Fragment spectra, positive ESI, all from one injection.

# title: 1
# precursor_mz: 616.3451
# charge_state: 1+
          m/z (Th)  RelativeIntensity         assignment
          106.0658                4.0
          122.0601               11.5          C7H8NO+
          140.0706               10.3        C7H10NO2+
          152.0705               16.3        C8H10NO2+
          170.0814                5.3        C8H12NO3+
          188.0914               22.2        C8H14NO4+
          206.1021                8.9        C8H16NO5+
          220.0368               11.2       C7H11NO5P+
          294.0743                5.4      C10H17NO7P+
          313.2731              100.0        C19H37O3+
          514.2919               21.9      C26H45NO7P+
          532.3029               31.5 C26H47NO8P+ (loss of CH8O4)
          562.3137                4.2 C27H49NO9P+ (loss of 3 H2O)
          580.3240                4.9 C27H51NO10P+ (loss of 2 H2O)
//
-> Ion C27H55NO12P+, likely [M+H]+ of C27H54NO12P; structure open. Estimated probability 0.89. Observed at 471 s.
Ranked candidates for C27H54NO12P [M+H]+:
  CCCCCCCCCCCCCCCC(=O)OCC(O)COP(=O)(O)OCCNCC1(O)OCC(O)C(O)C1O (0.41)
  CCCCCCCCCCCCCCCC(=O)OC(CO)COP(=O)(O)OCCNCC1(O)OCC(O)C(O)C1O (0.13)
  something else (0.46)

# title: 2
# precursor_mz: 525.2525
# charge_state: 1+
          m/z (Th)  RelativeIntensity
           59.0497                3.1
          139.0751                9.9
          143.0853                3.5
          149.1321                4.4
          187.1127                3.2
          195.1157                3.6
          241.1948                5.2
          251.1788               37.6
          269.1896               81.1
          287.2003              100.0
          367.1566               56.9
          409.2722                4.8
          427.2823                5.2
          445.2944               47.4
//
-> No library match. Candidate ion formulas, none certain: C27H41O8S+ 0.12. Precursor loses SO3 to 445.2944. Observed at 320 s.

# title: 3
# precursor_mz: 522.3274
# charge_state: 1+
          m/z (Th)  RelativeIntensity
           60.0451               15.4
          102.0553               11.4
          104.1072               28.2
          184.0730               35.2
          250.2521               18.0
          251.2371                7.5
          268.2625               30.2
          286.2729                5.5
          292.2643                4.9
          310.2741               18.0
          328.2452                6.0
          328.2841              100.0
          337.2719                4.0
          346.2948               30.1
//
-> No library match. No confident formula. Precursor loses C6H8O6 to 346.2948. Low-mass fragments fit 104.1072 C5H14NO+, 102.0553 C4H8NO2+, 60.0451 C2H6NO+. Observed at 439 s.

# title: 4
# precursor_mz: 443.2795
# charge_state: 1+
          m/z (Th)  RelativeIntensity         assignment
          121.0645                4.7           C8H9O+
          139.0752               33.5         C8H11O2+
          145.1012                8.7          C11H13+
          149.1327               11.7          C11H17+
          157.1011                5.0          C12H13+
          195.1175                4.2          C15H15+
          211.1474                3.7
          241.1954               15.4          C18H25+
          251.1791               31.7          C19H23+
          267.1739                3.6
          269.1896               66.8         C19H25O+
          287.2002              100.0        C19H27O2+
          407.2564                7.8 C27H35O3+ (loss of 2 H2O)
          443.2770               14.6 C27H39O5+ (precursor)
//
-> Ion C27H39O5+, likely [M+H]+ of C27H38O5; structure open. Estimated probability 0.87. Observed at 317 s.
Ranked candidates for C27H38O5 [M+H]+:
  C=C1COC2(OC3CC4C5CC=C6CC(O)CC(O)C6(C)C5CCC4(C)C3C2C)C(=O)C1 (in silico) (0.11)
  something else (0.89)

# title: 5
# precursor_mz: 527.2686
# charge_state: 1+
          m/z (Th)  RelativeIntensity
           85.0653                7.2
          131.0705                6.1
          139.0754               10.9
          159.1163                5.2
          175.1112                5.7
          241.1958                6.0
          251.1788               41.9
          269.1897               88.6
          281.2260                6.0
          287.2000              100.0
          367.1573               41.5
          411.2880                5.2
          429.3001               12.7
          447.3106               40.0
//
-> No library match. Candidate ion formulas, none certain: C27H45O6P2+ 0.32. Precursor loses SO3 to 447.3106. Low-mass fragments fit 159.1163 C12H15+, 131.0705 C6H11O3+, 85.0653 C5H9O+. Observed at 308 s.

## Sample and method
Organism: Albuca bracteata
Mass spectrometer: Orbitrap Fusion
Setting: botanical garden, adult live plants
Material: flower
Project: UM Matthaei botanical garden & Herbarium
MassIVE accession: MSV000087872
